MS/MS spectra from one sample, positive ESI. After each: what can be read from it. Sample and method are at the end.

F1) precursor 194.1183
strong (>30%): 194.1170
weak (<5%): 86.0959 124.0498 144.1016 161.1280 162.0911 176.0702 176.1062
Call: Precursor loses H2O to 176.1062, CH4O to 162.0911. Low-mass fragments fit 86.0959 C5H12N+. Often a marker: 86.0959 (leucine or isoleucine immonium); isomers are possible. Retention 0.7 min.

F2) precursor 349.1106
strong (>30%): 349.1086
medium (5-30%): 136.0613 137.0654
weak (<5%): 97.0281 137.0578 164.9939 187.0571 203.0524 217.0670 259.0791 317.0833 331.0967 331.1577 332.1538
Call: Precursor loses CH4O to 317.0833, C5H8O4 to 217.0670, C6H10O5 to 187.0571. Low-mass fragments fit 136.0613 C5H6N5+, 97.0281 C5H5O2+. Often a marker: 136.0613 (protonated adenine); isomers are possible. Retention 0.8 min.

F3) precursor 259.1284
strong (>30%): 259.1280 [C11H19N2O5+ (precursor)]
medium (5-30%): 244.1048 [C10H16N2O5+•]
weak (<5%): 86.0962 [C5H12N+] 138.0540 [C7H8NO2+] 191.1381 199.1097 213.0693 213.0884 223.1075 [C11H15N2O3+] 227.0517 231.1130 241.0807 241.1210 241.1594
Call: Best ion formula, uncertain: C11H19N2O5+. This ion alone may not settle the call. (p = 0.72). Retention 0.9 min.

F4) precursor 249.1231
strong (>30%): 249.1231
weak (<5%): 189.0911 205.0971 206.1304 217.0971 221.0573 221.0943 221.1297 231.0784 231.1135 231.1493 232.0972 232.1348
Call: Ion formula C13H17N2O3+; adduct and structure open. Retention 1.2 min.

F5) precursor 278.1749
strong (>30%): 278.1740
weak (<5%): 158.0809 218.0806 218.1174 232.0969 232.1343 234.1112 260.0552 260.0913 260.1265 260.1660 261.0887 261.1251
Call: Best ion formula, uncertain: C16H24NO3+. Retention 1.2 min.

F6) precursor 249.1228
strong (>30%): 249.1228 [C13H17N2O3+ (precursor)]
medium (5-30%): 231.1123 [C13H15N2O2+]
weak (<5%): 203.1184 205.1330 [C12H17N2O+] 217.0973 [C12H13N2O2+] 221.0933 221.1283 [C12H17N2O2+] 231.0430 231.0773 231.1450
Call: C13H17N2O3+; most likely C13H16N2O3 as [M+H]+. No structure assigned. (p = 0.72). Retention 2.2 min.

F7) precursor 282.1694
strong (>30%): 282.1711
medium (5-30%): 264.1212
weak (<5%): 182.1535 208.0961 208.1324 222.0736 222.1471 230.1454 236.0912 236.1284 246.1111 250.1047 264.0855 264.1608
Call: Precursor loses C2H6O to 236.1284, C2H4O2 to 222.1471. Retention 2.5 min.

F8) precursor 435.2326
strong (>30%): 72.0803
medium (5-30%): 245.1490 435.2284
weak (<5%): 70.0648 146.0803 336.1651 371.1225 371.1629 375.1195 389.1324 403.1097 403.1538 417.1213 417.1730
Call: Tentative formulas, best first: C19H35N2O9+ (62% of fragment height). Under C19H35N2O9+: fragment formulas: 245.1490 C11H21N2O4+, 72.0803 C4H10N+. Retention 2.5 min.

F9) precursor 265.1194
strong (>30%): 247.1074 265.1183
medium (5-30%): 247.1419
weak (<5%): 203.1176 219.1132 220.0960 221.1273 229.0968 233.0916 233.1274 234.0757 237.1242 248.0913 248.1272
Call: Precursor loses H2O to 247.1074, 2 H2O to 229.0968. Retention 2.5 min.

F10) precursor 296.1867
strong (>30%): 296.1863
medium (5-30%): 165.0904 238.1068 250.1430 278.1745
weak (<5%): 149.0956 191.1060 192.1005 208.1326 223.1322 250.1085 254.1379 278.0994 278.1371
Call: Precursor loses H2O to 278.1745. Low-mass fragments fit 149.0956 C10H13O+. Retention 2.7 min.

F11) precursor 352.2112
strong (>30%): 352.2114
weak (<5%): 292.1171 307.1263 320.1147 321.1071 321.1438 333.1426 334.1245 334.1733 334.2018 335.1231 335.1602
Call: Best ion formula, uncertain: C19H30NO5+. Retention 2.9 min.

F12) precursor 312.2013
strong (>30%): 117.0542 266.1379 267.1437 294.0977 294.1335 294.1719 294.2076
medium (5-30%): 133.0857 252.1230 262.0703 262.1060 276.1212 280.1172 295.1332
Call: C13H30NO7+; most likely C13H26O7 as [M+NH4]+. No structure assigned. Retention 3.0 min.

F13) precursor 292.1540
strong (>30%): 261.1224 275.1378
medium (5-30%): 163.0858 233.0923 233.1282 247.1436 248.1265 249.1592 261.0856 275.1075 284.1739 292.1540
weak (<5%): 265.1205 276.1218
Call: Likely calcium adduct ion: CaC11H25N4ONa+. (p = 0.68). Retention 3.3 min.

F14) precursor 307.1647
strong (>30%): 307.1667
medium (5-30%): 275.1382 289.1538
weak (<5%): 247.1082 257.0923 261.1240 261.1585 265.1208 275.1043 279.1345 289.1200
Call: Precursor loses H2O to 289.1538, CH4O to 275.1382. Tentative formulas, best first: C16H23N2O4+ (51% of fragment height). If right, neutral C16H22N2O4, [M+H]+. Under C16H23N2O4+: fragment formulas: 289.1538 C16H21N2O3+, 275.1382 C15H19N2O3+, 261.1585 C15H21N2O2+. Retention 3.7 min.

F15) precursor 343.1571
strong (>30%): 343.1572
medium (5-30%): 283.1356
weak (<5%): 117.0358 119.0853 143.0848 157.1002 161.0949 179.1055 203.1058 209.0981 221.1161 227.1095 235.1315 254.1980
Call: Precursor loses C2H4O2 to 283.1356. Tentative formulas, best first: C17H27O5S+ (89% of fragment height). Under C17H27O5S+: fragment formulas: 283.1356 C15H23O3S+, 235.1315 C14H19O3+, 227.1095 C12H19O2S+, 221.1161 C13H17O3+, 209.0981 C12H17OS+, 203.1058 C13H15O2+, 179.1055 C11H15O2+, 161.0949 C11H13O+, 157.1002 C12H13+, 143.0848 C11H11+, 119.0853 C9H11+, 117.0358 C5H9OS+. Retention 3.9 min.

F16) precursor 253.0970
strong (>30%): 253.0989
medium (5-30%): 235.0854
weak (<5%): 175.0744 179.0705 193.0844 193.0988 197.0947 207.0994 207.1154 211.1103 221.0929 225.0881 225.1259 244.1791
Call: Precursor loses H2O to 235.0854. Retention 4.0 min.

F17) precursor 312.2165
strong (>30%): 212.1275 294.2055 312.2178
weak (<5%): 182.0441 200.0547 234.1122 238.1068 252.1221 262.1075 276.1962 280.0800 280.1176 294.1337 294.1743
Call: Precursor loses H2O to 294.2055. Tentative formulas, best first: C17H30NO4+ (47% of fragment height). If right, neutral C17H29NO4, [M+H]+. Under C17H30NO4+: peaks explained: 294.2055 C17H28NO3+, 212.1275 C11H18NO3+. Retention 4.1 min.

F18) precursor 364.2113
strong (>30%): 364.2112 [C20H30NO5+ (precursor)]
weak (<5%): 124.0753 [C7H10NO+] 290.1740 [C17H24NO3+] 346.1635 346.2014
Call: C20H30NO5+; most likely C20H29NO5 as [M+H]+. No structure assigned. (p = 0.72). Retention 4.2 min.

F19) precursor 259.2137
strong (>30%): 114.0658 [C4H8N3O+] 168.1379 [C10H18NO+] 200.1640 [C11H22NO2+] 210.1596 [C11H20N3O+] 259.2121 [C12H27N4O2+ (precursor)]
medium (5-30%): 60.0553 169.1414 242.1857 [C12H24N3O2+]
weak (<5%): 84.0440 114.1271 [C7H16N+] 115.0691 201.1675 211.1629 217.1905
Call: C12H27N4O2+; most likely C12H26N4O2 as [M+H]+. No structure assigned. Class: Carboxylic acids and derivatives. (p = 0.84). Retention 4.5 min.

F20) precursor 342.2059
strong (>30%): 342.2045 [C21H28NO3+ (precursor)]
medium (5-30%): 176.1063 [C11H14NO+]
weak (<5%): 292.1173 302.1941 310.1293 310.1754 324.2162
Call: Best ion formula, uncertain: C21H28NO3+. Class: Benzene and substituted derivatives. (p = 0.87). Retention 4.5 min.

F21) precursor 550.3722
strong (>30%): 550.3713 [C31H52NO7+ (precursor)]
medium (5-30%): 140.1065 [C8H14NO+]
weak (<5%): 532.3613 [C31H50NO6+]
Call: C31H52NO7+; most likely C31H51NO7 as [M+H]+. No structure assigned. (p = 0.79). Retention 4.6 min.

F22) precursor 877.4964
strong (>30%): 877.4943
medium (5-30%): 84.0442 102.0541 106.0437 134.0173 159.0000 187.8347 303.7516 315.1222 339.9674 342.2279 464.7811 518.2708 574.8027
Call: Best ion formula, uncertain: C38H78NaO20+. This ion alone may not settle the call. Retention 4.7 min.

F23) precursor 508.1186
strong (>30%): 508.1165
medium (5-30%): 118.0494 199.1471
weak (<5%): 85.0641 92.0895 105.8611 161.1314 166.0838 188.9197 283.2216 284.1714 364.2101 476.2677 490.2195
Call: Low-mass fragments fit 161.1314 C12H17+, 118.0494 C4H8NO3+, 85.0641 C5H9O+. Retention 4.8 min.

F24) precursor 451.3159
strong (>30%): 451.3148 [C25H43N2O5+ (precursor)]
medium (5-30%): 264.2310 [C17H30NO+] 433.3050 [C25H41N2O4+]
weak (<5%): 55.9900 75.9952 77.0036 109.8986 130.8990 132.8807 150.9658 208.0438 244.0914 333.1213 405.3383
Call: Best ion formula, uncertain: C25H43N2O5+. (p = 0.61). Retention 4.8 min.

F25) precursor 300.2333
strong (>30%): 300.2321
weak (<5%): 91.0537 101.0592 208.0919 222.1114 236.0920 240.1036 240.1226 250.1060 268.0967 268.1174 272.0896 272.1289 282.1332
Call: Low-mass fragments fit 91.0537 C7H7+. Often a marker: 91.0537 (benzyl or tropylium); isomers are possible. Retention 4.8 min.

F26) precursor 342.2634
strong (>30%): 58.0648 [C3H8N+] 123.1162 [C9H15+] 140.1426 [C9H18N+] 310.1290 324.2522 [C19H34NO3+] 327.2181
Call: Ion formula C19H36NO4+; adduct and structure open. (p = 1.00). Retention 5.2 min.

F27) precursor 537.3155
strong (>30%): 437.2995 [C24H41N2O5+] 487.2787 [C27H39N2O6+] 537.3152 [C28H45N2O8+ (precursor)]
medium (5-30%): 114.0908 [C6H12NO+] 178.1220 [C11H16NO+] 196.1326 [C11H18NO2+] 318.2417 [C20H32NO2+] 336.2525 [C20H34NO3+] 419.2891 [C24H39N2O4+] 438.3028 488.2819 505.2891 [C27H41N2O7+] 519.3047 [C28H43N2O7+] 520.3082
Call: Best ion formula, uncertain: C28H45N2O8+. (p = 0.79). Retention 5.3 min.

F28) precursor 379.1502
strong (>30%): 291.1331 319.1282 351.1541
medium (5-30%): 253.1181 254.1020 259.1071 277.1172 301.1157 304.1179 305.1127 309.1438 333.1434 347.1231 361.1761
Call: Precursor loses CO to 351.1541, CH4O to 347.1231, C2H4O2 to 319.1282. Tentative formulas, best first: C18H23N2O7+ (91% of fragment height). Retention 5.3 min.

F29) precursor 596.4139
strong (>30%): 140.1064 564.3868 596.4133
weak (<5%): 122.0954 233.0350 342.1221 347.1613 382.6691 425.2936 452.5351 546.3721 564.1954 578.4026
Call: Precursor loses CH4O to 564.3868. Low-mass fragments fit 140.1064 C8H14NO+. Retention 5.3 min.

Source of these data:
Mass spectrometer: Q Exactive
Study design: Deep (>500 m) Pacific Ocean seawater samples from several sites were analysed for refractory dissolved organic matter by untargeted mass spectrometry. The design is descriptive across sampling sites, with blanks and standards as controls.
Run type: standard
Dataset: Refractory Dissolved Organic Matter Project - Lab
